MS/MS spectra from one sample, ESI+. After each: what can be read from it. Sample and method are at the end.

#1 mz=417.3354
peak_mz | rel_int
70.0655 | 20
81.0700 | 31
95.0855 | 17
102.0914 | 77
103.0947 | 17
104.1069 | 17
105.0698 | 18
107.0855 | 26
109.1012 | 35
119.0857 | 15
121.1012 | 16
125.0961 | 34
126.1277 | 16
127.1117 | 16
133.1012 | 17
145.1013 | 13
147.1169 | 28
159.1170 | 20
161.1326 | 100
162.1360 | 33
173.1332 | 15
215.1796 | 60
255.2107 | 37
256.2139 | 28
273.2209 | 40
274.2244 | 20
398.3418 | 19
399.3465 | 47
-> Small ions: 173.1332 C13H17+, 161.1326 C12H17+, 159.1170 C12H15+, 147.1169 C11H15+, 145.1013 C11H13+, 133.1012 C10H13+, 127.1117 C8H15O+, 126.1277 C8H16N+, 125.0961 C8H13O+, 121.1012 C9H13+, 119.0857 C9H11+, 109.1012 C8H13+, 107.0855 C8H11+, 105.0698 C8H9+, 104.1069 C5H14NO+, 102.0914 C5H12NO+, 95.0855 C7H11+, 81.0700 C6H9+, 70.0655 C4H8N+. Possible markers: 104.1069 (choline), 70.0655 (proline immonium). Retention time: 8.8 min.

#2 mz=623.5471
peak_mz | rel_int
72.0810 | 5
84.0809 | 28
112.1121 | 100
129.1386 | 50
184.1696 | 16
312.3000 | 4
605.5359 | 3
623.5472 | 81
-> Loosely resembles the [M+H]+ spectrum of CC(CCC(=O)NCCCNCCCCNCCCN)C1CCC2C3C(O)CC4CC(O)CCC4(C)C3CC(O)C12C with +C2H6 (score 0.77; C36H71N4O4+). Formula candidates: C36H71N4O4+ (98% of fragment height). Small ions: 129.1386 C7H17N2+, 112.1121 C7H14N+, 84.0809 C5H10N+, 72.0810 C4H10N+. Possible markers: 84.0809 (lysine or pipecolate immonium). Retention time: 8.8 min.

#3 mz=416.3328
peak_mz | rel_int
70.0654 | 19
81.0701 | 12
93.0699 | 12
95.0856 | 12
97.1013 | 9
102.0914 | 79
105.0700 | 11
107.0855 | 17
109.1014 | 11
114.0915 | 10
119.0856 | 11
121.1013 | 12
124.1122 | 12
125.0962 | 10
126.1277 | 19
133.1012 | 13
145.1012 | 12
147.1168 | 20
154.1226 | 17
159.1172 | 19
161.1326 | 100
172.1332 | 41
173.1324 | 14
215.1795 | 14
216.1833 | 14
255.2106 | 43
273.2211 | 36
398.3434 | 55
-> Small ions: 173.1324 C13H17+, 172.1332 C9H18NO2+, 161.1326 C12H17+, 159.1172 C12H15+, 154.1226 C9H16NO+, 147.1168 C11H15+, 145.1012 C11H13+, 133.1012 C10H13+, 126.1277 C8H16N+, 125.0962 C8H13O+, 124.1122 C8H14N+, 121.1013 C9H13+, 119.0856 C9H11+, 114.0915 C6H12NO+, 109.1014 C8H13+, 107.0855 C8H11+, 105.0700 C8H9+, 102.0914 C5H12NO+, 97.1013 C7H13+, 95.0856 C7H11+, 93.0699 C7H9+, 81.0701 C6H9+, 70.0654 C4H8N+. Possible markers: 70.0654 (proline immonium). Retention time: 8.8 min.

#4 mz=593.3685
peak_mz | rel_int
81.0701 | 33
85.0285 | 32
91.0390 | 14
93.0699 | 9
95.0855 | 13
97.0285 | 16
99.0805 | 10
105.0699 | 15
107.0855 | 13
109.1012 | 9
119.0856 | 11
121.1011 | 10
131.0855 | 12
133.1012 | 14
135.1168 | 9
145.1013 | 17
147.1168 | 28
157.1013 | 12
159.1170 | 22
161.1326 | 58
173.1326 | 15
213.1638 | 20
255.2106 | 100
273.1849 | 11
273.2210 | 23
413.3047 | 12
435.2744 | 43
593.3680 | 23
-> C33H53O9+; most likely C33H52O9 as [M+H]+. No structure assigned. Likely class: Steroids and steroid derivatives. Confidence 0.71. Retention time: 8.8 min.
Annotated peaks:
81.0701 C6H9+
85.0285 C4H5O2+
91.0390 C3H7O3+
93.0699 C7H9+
95.0855 C7H11+
97.0285 C5H5O2+
99.0805 C6H11O+
105.0699 C8H9+
107.0855 C8H11+
109.1012 C8H13+
119.0856 C9H11+
121.1011 C9H13+
131.0855 C10H11+
133.1012 C10H13+
135.1168 C10H15+
145.1013 C11H13+
147.1168 C11H15+
157.1013 C12H13+
159.1170 C12H15+
161.1326 C12H17+
173.1326 C13H17+
213.1638 C16H21+
255.2106 C19H27+
273.1849 C18H25O2+
273.2210 C19H29O+
413.3047 C27H41O3+
435.2744 C25H39O6+
593.3680 C33H53O9+ (precursor)

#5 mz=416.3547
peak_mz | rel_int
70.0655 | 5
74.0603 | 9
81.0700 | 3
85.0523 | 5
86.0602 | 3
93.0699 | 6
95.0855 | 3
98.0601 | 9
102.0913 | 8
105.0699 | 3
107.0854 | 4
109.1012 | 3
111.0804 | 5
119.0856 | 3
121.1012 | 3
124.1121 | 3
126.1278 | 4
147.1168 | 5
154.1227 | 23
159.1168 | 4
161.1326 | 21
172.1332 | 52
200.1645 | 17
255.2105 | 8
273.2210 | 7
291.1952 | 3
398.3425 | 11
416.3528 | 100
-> [M+H]+ of C27H45NO2, probably Tomatidine, CC1CCC2(NC1)OC1CC3C4CCC5CC(O)CCC5(C)C4CCC3(C)C1C2C. Likely class: Steroids and steroid derivatives. Confidence 0.83. Retention time: 8.8 min.
Candidates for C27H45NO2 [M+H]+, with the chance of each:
Tomatidine, CC1CCC2(NC1)OC1CC3C4CCC5CC(O)CCC5(C)C4CCC3(C)C1C2C 0.83
not listed 0.17
Annotated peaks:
70.0655 C4H8N+
74.0603 C3H8NO+
81.0700 C6H9+
86.0602 C4H8NO+
93.0699 C7H9+
95.0855 C7H11+
98.0601 C5H8NO+
102.0913 C5H12NO+
105.0699 C8H9+
107.0854 C8H11+
109.1012 C8H13+
111.0804 C7H11O+
119.0856 C9H11+
121.1012 C9H13+
124.1121 C8H14N+
126.1278 C8H16N+
147.1168 C11H15+
154.1227 C9H16NO+
159.1168 C12H15+
161.1326 C12H17+
172.1332 C9H18NO2+
200.1645 C11H22NO2+
255.2105 C19H27+
273.2210 C19H29O+
398.3425 C27H44NO+
416.3528 C27H46NO2+ (precursor)

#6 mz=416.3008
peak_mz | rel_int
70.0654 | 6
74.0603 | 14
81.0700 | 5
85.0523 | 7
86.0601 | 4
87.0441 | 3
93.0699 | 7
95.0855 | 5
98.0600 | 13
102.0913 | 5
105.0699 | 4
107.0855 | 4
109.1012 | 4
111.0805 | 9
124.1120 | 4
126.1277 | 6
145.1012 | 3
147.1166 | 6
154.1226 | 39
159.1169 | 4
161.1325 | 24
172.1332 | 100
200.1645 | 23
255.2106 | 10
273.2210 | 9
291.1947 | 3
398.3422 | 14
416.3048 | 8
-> C22H42NO6+; most likely C22H41NO6 as [M+H]+. No structure assigned. This scan alone may not settle the call. Confidence 0.72. Retention time: 8.8 min.
Annotated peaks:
70.0654 C4H8N+
74.0603 C3H8NO+
81.0700 C6H9+
86.0601 C4H8NO+
93.0699 C7H9+
95.0855 C7H11+
98.0600 C5H8NO+
102.0913 C5H12NO+
111.0805 C7H11O+
124.1120 C8H14N+
126.1277 C8H16N+
147.1166 C11H15+
154.1226 C9H16NO+
159.1169 C12H15+
161.1325 C12H17+
172.1332 C9H18NO2+
200.1645 C11H22NO2+
255.2106 C19H27+
273.2210 C19H29O+
416.3048 C22H42NO6+ (precursor)

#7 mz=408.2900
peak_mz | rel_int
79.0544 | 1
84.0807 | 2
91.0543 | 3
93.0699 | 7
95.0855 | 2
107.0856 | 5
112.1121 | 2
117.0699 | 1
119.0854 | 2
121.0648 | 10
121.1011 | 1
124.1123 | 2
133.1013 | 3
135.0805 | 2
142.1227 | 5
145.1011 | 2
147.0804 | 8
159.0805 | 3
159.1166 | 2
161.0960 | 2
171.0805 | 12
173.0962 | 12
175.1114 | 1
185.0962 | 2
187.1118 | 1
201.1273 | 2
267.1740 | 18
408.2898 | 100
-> C27H38NO2+; most likely C27H37NO2 as [M+H]+. No structure assigned. Confidence 0.87. Retention time: 8.9 min.
Annotated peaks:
79.0544 C6H7+
84.0807 C5H10N+
91.0543 C7H7+
93.0699 C7H9+
95.0855 C7H11+
107.0856 C8H11+
112.1121 C7H14N+
117.0699 C9H9+
119.0854 C9H11+
121.0648 C8H9O+
121.1011 C9H13+
124.1123 C8H14N+
133.1013 C10H13+
135.0805 C9H11O+
142.1227 C8H16NO+
145.1011 C11H13+
147.0804 C10H11O+
159.0805 C11H11O+
159.1166 C12H15+
161.0960 C11H13O+
171.0805 C12H11O+
173.0962 C12H13O+
175.1114 C12H15O+
185.0962 C13H13O+
187.1118 C13H15O+
201.1273 C14H17O+
267.1740 C19H23O+
408.2898 C27H38NO2+ (precursor)

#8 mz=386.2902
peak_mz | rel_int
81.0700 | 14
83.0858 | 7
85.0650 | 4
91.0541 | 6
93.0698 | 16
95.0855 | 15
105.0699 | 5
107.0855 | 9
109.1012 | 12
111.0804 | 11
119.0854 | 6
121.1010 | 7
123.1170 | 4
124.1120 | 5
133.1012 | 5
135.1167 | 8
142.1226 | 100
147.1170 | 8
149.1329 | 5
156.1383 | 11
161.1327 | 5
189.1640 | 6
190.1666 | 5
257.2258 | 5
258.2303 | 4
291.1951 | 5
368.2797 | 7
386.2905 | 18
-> C21H40NO5+; most likely C21H39NO5 as [M+H]+. No structure assigned. This scan alone may not settle the call. Confidence 0.85. Retention time: 8.9 min.
Annotated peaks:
81.0700 C6H9+
83.0858 C6H11+
85.0650 C5H9O+
91.0541 C7H7+
93.0698 C7H9+
95.0855 C7H11+
105.0699 C8H9+
107.0855 C8H11+
109.1012 C8H13+
111.0804 C7H11O+
119.0854 C9H11+
121.1010 C9H13+
123.1170 C9H15+
124.1120 C8H14N+
133.1012 C10H13+
135.1167 C10H15+
142.1226 C8H16NO+
147.1170 C11H15+
149.1329 C11H17+
156.1383 C9H18NO+
161.1327 C12H17+
189.1640 C14H21+
257.2258 C19H29+
291.1951 C18H27O3+
368.2797 C21H38NO4+
386.2905 C21H40NO5+ (precursor)

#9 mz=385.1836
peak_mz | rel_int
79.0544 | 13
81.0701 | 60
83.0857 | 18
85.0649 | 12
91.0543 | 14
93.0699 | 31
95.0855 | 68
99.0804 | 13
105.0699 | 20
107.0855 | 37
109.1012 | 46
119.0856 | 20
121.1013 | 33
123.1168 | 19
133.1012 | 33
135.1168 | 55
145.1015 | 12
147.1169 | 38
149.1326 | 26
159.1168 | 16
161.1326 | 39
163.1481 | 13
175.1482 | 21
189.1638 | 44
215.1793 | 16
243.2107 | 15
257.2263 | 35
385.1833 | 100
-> Tentative composition C17H30NaO8+. The call may need more than this one scan. Confidence 0.51. Retention time: 8.9 min.
Annotated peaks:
79.0544 C6H7+
81.0701 C6H9+
83.0857 C6H11+
85.0649 C5H9O+
91.0543 C7H7+
93.0699 C7H9+
95.0855 C7H11+
99.0804 C6H11O+
105.0699 C8H9+
107.0855 C8H11+
109.1012 C8H13+
119.0856 C9H11+
121.1013 C9H13+
123.1168 C9H15+
133.1012 C10H13+
135.1168 C10H15+
145.1015 C11H13+
147.1169 C11H15+
149.1326 C11H17+
159.1168 C12H15+
161.1326 C12H17+
163.1481 C12H19+
175.1482 C13H19+
189.1638 C14H21+
215.1793 C16H23+
385.1833 C17H30NaO8+ (precursor)

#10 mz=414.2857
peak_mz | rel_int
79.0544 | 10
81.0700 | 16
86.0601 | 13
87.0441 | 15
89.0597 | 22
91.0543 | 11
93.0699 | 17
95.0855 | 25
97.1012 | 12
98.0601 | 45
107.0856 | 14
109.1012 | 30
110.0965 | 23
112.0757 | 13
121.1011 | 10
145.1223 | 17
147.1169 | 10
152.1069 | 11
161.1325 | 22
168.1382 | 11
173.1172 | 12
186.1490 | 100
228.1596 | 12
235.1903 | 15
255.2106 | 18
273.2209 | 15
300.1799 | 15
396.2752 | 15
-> Tentative composition C22H40NO6+. Confidence 0.78. Retention time: 8.9 min.
Annotated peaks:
79.0544 C6H7+
81.0700 C6H9+
86.0601 C4H8NO+
87.0441 C4H7O2+
91.0543 C7H7+
93.0699 C7H9+
95.0855 C7H11+
97.1012 C7H13+
98.0601 C5H8NO+
107.0856 C8H11+
109.1012 C8H13+
110.0965 C7H12N+
112.0757 C6H10NO+
121.1011 C9H13+
145.1223 C8H17O2+
147.1169 C11H15+
152.1069 C9H14NO+
161.1325 C12H17+
168.1382 C10H18NO+
173.1172 C9H17O3+
186.1490 C10H20NO2+
228.1596 C12H22NO3+
235.1903 C12H27O4+
255.2106 C19H27+
273.2209 C19H29O+
300.1799 C15H26NO5+
396.2752 C22H38NO5+

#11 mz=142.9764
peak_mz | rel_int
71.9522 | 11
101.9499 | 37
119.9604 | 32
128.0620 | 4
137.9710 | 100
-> Likely inorganic or metal-containing ion. Confidence 0.80. Retention time: 8.9 min.

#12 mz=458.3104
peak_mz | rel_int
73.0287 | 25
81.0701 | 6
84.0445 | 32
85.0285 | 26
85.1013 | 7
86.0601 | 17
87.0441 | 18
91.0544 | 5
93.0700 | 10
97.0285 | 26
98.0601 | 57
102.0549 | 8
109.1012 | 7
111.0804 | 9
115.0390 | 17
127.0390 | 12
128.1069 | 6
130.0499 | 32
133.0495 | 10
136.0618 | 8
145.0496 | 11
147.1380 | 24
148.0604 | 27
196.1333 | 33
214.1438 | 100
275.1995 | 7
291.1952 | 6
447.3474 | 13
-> Tentative composition C24H44NO7+. Confidence 0.52. Retention time: 8.9 min.
Annotated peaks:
73.0287 C3H5O2+
81.0701 C6H9+
84.0445 C4H6NO+
85.0285 C4H5O2+
85.1013 C6H13+
86.0601 C4H8NO+
87.0441 C4H7O2+
91.0544 C7H7+
93.0700 C7H9+
97.0285 C5H5O2+
98.0601 C5H8NO+
102.0549 C4H8NO2+
109.1012 C8H13+
111.0804 C7H11O+
115.0390 C5H7O3+
127.0390 C6H7O3+
128.1069 C7H14NO+
130.0499 C5H8NO3+
133.0495 C5H9O4+
145.0496 C6H9O4+
147.1380 C8H19O2+
148.0604 C5H10NO4+
196.1333 C11H18NO2+
214.1438 C11H20NO3+

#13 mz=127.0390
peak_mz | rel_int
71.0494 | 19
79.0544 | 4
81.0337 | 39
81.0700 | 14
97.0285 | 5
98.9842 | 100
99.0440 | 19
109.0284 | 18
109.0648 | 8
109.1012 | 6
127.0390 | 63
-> Ion formula C6H7O3+; adduct and structure open. Possibly formed in the source. Retention time: 9.0 min.

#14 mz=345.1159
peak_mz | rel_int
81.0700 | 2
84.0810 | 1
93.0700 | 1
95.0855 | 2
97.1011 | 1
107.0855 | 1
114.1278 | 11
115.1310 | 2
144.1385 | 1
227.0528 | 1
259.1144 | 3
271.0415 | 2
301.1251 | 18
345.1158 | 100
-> C13H22NaO9+; most likely C13H22O9 as [M+Na]+. No structure assigned. This ion alone may not settle the call. Confidence 0.77. Retention time: 9.0 min.
Annotated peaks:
81.0700 C6H9+
93.0700 C7H9+
95.0855 C7H11+
97.1011 C7H13+
107.0855 C8H11+
227.0528 C8H12NaO6+
259.1144 C10H20NaO6+
271.0415 C9H12NaO8+
301.1251 C12H22NaO7+
345.1158 C13H22NaO9+ (precursor)

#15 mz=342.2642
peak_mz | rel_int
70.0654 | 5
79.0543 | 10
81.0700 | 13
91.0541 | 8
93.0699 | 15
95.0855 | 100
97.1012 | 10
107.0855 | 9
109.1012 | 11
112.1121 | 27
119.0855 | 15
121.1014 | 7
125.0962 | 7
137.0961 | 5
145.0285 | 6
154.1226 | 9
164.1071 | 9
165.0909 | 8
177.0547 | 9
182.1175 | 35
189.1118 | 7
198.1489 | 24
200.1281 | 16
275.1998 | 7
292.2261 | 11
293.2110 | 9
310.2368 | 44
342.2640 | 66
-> Tentative composition C19H36NO4+. This scan alone may not settle the call. Confidence 0.86. Retention time: 9.0 min.
Annotated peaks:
70.0654 C4H8N+
79.0543 C6H7+
81.0700 C6H9+
91.0541 C7H7+
93.0699 C7H9+
95.0855 C7H11+
97.1012 C7H13+
107.0855 C8H11+
109.1012 C8H13+
112.1121 C7H14N+
119.0855 C9H11+
121.1014 C9H13+
125.0962 C8H13O+
137.0961 C9H13O+
154.1226 C9H16NO+
164.1071 C10H14NO+
165.0909 C10H13O2+
182.1175 C10H16NO2+
189.1118 C9H17O4+
198.1489 C11H20NO2+
200.1281 C10H18NO3+
275.1998 C18H27O2+
292.2261 C18H30NO2+
293.2110 C18H29O3+
310.2368 C18H32NO3+
342.2640 C19H36NO4+ (precursor)

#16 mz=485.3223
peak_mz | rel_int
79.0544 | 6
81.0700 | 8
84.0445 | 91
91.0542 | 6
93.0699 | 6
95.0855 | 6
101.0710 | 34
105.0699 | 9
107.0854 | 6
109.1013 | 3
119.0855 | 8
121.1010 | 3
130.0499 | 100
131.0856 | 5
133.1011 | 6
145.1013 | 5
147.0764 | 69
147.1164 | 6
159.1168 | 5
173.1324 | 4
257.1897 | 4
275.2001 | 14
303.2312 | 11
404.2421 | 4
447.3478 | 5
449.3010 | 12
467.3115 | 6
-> C25H45N2O7+; most likely C25H44N2O7 as [M+H]+. No structure assigned. Likely class: Carboxylic acids and derivatives. Confidence 0.78. Retention time: 9.0 min.
Annotated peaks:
79.0544 C6H7+
81.0700 C6H9+
84.0445 C4H6NO+
91.0542 C7H7+
93.0699 C7H9+
95.0855 C7H11+
101.0710 C4H9N2O+
105.0699 C8H9+
107.0854 C8H11+
119.0855 C9H11+
130.0499 C5H8NO3+
131.0856 C10H11+
133.1011 C10H13+
145.1013 C11H13+
147.0764 C5H11N2O3+
147.1164 C11H15+
159.1168 C12H15+
173.1324 C13H17+
257.1897 C18H25O+
275.2001 C18H27O2+
303.2312 C20H31O2+
404.2421 C23H34NO5+
449.3010 C25H41N2O5+
467.3115 C25H43N2O6+

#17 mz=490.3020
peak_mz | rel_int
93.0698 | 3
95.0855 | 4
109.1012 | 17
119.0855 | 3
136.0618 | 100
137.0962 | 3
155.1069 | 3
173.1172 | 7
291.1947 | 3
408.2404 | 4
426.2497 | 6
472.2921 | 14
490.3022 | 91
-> C25H40N5O5+; most likely C25H39N5O5 as [M+H]+. No structure assigned. Confidence 0.79. Retention time: 9.1 min.
Annotated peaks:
109.1012 C8H13+
136.0618 C5H6N5+
173.1172 C9H17O3+
426.2497 C23H32N5O3+
472.2921 C25H38N5O4+
490.3022 C25H40N5O5+ (precursor)

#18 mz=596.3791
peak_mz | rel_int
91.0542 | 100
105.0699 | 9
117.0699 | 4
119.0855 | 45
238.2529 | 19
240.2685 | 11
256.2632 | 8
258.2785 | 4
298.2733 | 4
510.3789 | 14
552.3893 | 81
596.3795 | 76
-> Formula candidates: C32H54NO9+ (100% of fragment height). Under C32H54NO9+: fragments: 552.3893 C31H54NO7+, 510.3789 C29H52NO6+, 258.2785 C16H36NO+, 256.2632 C16H34NO+, 240.2685 C16H34N+, 238.2529 C16H32N+, 119.0855 C9H11+, 105.0699 C8H9+, 91.0542 C7H7+. Neutral losses: CO2 to 552.3893, C3H2O3 to 510.3789. Retention time: 9.1 min.

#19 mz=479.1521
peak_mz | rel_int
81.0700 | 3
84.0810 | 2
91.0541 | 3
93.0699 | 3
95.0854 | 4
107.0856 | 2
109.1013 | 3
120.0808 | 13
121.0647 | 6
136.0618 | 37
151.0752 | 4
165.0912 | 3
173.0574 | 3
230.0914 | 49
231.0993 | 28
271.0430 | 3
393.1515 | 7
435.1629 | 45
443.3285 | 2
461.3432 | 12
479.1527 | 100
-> Neutral losses: CO2 to 435.1629, C3H2O3 to 393.1515. Small ions: 136.0618 C5H6N5+, 121.0647 C8H9O+, 120.0808 C8H10N+, 109.1013 C8H13+, 95.0854 C7H11+, 93.0699 C7H9+, 91.0541 C7H7+, 81.0700 C6H9+. Possible markers: 136.0618 (protonated adenine), 120.0808 (phenylalanine immonium). Retention time: 9.1 min.

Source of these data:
Organism: Solanum lycopersicum
Instrument: Q Exactive
Study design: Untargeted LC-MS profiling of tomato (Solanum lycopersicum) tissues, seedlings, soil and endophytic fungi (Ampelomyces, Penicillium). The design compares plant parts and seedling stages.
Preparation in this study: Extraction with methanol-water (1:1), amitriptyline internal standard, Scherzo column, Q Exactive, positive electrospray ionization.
Material: Seedling
Extract: methanol-water (1:1)
Method: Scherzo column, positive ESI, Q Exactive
Time: 1 days post planting
Study: Tomato Endophyte Positive Mode
